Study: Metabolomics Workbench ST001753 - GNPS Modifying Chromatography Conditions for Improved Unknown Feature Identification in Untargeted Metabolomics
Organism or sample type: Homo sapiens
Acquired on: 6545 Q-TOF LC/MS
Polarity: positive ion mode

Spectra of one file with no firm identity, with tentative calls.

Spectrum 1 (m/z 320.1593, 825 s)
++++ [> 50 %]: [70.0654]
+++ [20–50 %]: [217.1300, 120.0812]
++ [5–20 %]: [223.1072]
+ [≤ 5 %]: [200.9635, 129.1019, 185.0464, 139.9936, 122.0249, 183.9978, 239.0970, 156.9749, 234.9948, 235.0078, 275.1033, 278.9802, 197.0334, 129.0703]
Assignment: Likely Pro-Phe-Gly, O=C(O)CNC(=O)C(Cc1ccccc1)NC(=O)C1CCCN1 or a close isomer (C16H21N3O4, [M+H]+). Likely class: Polypeptides.
Possible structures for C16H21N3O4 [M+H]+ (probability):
- Pro-Phe-Gly, O=C(O)CNC(=O)C(Cc1ccccc1)NC(=O)C1CCCN1: 76%
- none of these: 24%

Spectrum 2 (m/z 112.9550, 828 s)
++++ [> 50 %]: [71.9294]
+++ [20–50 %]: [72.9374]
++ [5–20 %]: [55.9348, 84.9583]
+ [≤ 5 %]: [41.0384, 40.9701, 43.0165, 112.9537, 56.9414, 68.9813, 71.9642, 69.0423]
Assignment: Likely inorganic or metal-containing ion.

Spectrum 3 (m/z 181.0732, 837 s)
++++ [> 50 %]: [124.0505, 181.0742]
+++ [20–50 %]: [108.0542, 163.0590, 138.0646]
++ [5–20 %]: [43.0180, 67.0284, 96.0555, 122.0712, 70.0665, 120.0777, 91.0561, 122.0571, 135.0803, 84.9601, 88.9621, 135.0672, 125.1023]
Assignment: Precursor loses CH2O2 to 135.0672. Fragments with one fitting formula: 124.0505 C5H6N3O+, 122.0712 C6H8N3+, 96.0555 C4H6N3+, 67.0284 C3H3N2+, 43.0180 C2H3O+.

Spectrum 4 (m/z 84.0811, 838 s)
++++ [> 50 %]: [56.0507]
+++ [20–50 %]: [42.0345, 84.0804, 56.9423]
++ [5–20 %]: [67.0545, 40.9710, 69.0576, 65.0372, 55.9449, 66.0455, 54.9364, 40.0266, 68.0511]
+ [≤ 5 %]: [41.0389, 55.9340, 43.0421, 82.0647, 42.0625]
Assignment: Likely formula C5H9N ([M+H]+, ion C5H10N+).

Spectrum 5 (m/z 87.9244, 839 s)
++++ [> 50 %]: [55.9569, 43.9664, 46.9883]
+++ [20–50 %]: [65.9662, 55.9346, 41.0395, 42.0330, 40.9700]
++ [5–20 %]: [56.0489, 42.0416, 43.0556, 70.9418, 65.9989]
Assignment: Likely inorganic or metal-containing ion.

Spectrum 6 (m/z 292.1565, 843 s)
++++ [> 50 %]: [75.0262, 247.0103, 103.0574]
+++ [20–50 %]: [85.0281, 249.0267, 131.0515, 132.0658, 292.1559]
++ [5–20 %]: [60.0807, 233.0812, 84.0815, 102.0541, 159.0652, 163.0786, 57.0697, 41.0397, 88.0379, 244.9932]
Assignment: Fragments with one fitting formula: 132.0658 C5H10NO3+, 102.0541 C4H8NO2+, 85.0281 C4H5O2+, 60.0807 C3H10N+, 57.0697 C4H9+.

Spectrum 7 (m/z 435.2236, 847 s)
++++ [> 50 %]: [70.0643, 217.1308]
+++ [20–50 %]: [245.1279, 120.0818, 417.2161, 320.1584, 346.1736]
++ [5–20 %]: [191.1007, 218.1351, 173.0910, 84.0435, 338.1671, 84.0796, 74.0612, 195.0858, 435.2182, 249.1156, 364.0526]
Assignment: Tentative composition C21H31N4O6+. Likely class: Polypeptides.

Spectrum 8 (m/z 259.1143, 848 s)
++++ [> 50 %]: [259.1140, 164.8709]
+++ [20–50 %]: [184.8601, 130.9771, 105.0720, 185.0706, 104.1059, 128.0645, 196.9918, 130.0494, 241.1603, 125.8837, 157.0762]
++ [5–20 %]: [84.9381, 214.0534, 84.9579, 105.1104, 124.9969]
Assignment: Not annotated.

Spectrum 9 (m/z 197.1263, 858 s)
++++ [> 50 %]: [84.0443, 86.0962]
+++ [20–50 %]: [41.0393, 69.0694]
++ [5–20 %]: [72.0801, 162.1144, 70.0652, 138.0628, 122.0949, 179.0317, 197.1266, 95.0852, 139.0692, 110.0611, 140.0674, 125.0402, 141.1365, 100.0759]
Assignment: Precursor loses C2H5NO2 to 122.0949. Fragments with one fitting formula: 95.0852 C7H11+, 86.0962 C5H12N+, 72.0801 C4H10N+, 70.0652 C4H8N+, 69.0694 C5H9+.

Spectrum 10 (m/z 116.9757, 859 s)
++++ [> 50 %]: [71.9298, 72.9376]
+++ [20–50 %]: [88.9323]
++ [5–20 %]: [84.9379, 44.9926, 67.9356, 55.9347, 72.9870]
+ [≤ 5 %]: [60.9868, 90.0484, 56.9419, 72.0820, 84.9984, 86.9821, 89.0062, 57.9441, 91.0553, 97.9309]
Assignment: Likely inorganic or metal-containing ion.

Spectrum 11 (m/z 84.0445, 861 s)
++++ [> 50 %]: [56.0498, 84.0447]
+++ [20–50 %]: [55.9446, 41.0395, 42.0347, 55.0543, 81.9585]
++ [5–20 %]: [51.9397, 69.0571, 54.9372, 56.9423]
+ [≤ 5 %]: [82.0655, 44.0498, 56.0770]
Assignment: Tentative composition C4H6NO+. This spectrum alone may not be enough to confirm it.

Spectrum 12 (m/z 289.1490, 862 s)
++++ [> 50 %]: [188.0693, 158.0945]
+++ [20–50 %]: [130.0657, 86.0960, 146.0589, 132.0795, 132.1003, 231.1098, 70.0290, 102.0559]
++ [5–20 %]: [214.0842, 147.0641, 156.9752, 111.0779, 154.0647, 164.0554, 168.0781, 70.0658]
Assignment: Fragments with one fitting formula: 86.0960 C5H12N+, 70.0290 C3H4NO+.

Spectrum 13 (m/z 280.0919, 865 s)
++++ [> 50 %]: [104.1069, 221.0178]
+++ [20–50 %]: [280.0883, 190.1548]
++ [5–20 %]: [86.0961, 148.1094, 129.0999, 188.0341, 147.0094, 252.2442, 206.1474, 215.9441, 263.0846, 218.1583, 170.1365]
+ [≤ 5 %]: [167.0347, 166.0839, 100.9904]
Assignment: [M+Na]+ of C8H20NO6P; best candidate, uncertain: Glycero-3-phosphocholine, C[N+](C)(C)CCOP(=O)([O-])OCC(O)CO. Likely class: Glycerophospholipids.
Possible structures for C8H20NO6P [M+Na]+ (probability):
- Glycero-3-phosphocholine, C[N+](C)(C)CCOP(=O)([O-])OCC(O)CO: 58%
- beta-glycerylphosphocholine, C[N+](C)(C)CCOP(=O)([O-])OC(CO)CO: 10%
- none of these: 32%

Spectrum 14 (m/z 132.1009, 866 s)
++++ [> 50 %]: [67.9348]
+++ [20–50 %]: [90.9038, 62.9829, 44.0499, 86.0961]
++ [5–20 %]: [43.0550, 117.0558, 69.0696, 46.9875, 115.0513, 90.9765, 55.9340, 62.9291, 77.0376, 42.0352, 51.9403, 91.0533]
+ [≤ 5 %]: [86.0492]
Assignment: Precursor loses CH2O2 to 86.0961. Fragments with one fitting formula: 86.0961 C5H12N+, 69.0696 C5H9+, 44.0499 C2H6N+.

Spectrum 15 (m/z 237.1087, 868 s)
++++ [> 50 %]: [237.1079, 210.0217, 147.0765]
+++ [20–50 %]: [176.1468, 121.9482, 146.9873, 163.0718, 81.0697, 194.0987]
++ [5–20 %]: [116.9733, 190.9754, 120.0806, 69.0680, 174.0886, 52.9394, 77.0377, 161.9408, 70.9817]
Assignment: Fragments with one fitting formula: 147.0765 C5H11N2O3+, 81.0697 C6H9+.

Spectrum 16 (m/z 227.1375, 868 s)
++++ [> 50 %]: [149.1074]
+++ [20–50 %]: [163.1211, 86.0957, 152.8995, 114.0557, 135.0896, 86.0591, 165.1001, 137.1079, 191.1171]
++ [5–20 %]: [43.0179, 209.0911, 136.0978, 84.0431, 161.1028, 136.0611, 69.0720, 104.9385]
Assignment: Precursor loses 2 H2O to 191.1171, CH2O2 + H2O to 163.1211. Fragments with one fitting formula: 149.1074 C9H13N2+, 86.0957 C5H12N+, 43.0179 C2H3O+.

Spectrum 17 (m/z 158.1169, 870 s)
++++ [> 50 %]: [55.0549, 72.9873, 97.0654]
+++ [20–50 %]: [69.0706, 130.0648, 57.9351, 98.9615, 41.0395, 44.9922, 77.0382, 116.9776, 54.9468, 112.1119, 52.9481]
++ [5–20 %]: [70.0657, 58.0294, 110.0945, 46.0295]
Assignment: Fragment formulas: 97.0654 C6H9O+, 55.0549 C4H7+. Tentative composition C8H16NO2+.

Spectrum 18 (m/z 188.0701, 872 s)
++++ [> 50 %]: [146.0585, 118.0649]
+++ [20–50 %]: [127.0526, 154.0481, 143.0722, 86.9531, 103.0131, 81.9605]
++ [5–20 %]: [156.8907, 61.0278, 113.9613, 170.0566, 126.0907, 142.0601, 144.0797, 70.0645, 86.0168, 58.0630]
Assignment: Composition C11H10NO2+; not identified further.

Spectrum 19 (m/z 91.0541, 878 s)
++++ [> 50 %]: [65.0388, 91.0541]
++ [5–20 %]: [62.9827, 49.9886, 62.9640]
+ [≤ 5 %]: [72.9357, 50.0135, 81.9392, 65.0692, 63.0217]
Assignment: Formula candidates: C7H7+ (37% of fragment height). Fragments with one fitting formula: 65.0388 C5H5+.

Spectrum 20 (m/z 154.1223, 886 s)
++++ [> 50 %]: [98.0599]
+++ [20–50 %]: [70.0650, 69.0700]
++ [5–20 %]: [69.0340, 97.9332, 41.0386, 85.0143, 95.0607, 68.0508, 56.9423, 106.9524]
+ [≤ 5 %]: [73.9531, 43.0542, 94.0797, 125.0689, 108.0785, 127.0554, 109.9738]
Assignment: Likely formula C9H15NO ([M+H]+, ion C9H16NO+).

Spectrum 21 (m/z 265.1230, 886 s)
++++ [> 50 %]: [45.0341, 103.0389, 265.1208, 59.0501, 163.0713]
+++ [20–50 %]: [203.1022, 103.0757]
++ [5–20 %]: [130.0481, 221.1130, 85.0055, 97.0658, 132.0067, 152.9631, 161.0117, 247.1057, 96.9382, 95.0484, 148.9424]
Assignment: Fragments with one fitting formula: 103.0757 C5H11O2+, 103.0389 C4H7O3+.

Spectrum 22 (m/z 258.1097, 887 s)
++++ [> 50 %]: [104.1068]
+++ [20–50 %]: [124.9998, 86.0967]
++ [5–20 %]: [85.0276, 184.0725, 84.9593]
+ [≤ 5 %]: [60.0821, 96.9965, 178.9767, 199.0952, 136.8687, 143.0030, 175.9806, 88.0736, 166.0602, 254.1178, 119.8748, 140.1404]
Assignment: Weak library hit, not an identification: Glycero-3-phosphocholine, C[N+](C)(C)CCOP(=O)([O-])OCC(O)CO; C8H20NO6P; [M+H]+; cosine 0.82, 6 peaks. Formula candidates: C8H21NO6P+ (50% of fragment height). The first would be C8H20NO6P as [M+H]+. Fragments with one fitting formula: 104.1068 C5H14NO+, 86.0967 C5H12N+, 85.0276 C4H5O2+.

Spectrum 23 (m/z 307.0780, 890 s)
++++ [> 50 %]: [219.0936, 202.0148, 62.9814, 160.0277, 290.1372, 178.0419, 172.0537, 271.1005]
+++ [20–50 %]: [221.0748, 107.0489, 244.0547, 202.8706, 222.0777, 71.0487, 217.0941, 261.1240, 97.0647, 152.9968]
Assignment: Precursor loses HCl to 271.1005. Fragments with one fitting formula: 107.0489 C7H7O+, 97.0647 C6H9O+, 71.0487 C4H7O+.

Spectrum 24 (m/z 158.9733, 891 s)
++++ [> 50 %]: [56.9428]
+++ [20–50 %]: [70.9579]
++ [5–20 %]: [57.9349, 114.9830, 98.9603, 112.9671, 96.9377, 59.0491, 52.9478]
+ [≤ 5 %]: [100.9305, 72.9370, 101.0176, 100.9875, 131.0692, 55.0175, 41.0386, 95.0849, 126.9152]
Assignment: Likely inorganic or metal-containing ion.

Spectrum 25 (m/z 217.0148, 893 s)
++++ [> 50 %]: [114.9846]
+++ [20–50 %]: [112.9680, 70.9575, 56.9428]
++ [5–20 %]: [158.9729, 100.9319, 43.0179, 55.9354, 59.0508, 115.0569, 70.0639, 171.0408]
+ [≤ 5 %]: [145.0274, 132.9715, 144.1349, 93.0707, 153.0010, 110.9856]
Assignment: Likely inorganic or metal-containing ion.
